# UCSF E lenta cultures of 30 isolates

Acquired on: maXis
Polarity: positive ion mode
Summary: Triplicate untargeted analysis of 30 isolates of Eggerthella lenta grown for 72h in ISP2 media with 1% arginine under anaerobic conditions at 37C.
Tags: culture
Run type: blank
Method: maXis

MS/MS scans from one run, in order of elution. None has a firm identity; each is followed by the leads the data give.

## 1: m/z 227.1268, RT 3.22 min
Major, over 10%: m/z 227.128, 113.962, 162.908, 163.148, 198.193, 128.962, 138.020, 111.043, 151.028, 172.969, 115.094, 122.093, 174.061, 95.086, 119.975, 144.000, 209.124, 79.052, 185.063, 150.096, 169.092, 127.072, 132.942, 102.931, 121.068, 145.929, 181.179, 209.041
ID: Best ion formula, uncertain: C12H19O4+. This spectrum alone may not be enough to confirm it. Much of the strong signal is not assigned to this ion.

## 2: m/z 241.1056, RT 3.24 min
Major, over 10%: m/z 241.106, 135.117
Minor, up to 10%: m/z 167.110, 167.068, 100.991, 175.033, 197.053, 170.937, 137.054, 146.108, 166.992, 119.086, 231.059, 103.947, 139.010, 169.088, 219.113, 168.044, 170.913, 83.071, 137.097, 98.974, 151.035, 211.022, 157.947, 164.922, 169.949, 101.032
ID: By mass alone: 137.097 C9H13O+, 119.086 C9H11+.

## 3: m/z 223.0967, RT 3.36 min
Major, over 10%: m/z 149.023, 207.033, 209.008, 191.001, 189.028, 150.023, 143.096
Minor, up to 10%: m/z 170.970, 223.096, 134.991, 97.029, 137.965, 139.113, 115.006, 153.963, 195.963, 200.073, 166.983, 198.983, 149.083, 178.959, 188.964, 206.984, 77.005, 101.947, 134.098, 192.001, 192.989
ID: C12H15O4+; most likely C12H14O4 as [M+H]+. No structure assigned.
Peak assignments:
- m/z 97.029 C5H5O2+ (loss of C7H10O2)
- m/z 139.113 C9H15O+ (loss of C3O3)
- m/z 149.023 C8H5O3+ (loss of C4H10O)
- m/z 223.096 precursor
Ranked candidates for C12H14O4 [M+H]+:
- 0.25 Diethyl phthalate, CCOC(=O)c1ccccc1C(=O)OCC
- 0.09 Monobutyl phthalate, CCCCOC(=O)c1ccccc1C(=O)O
- 0.66 other
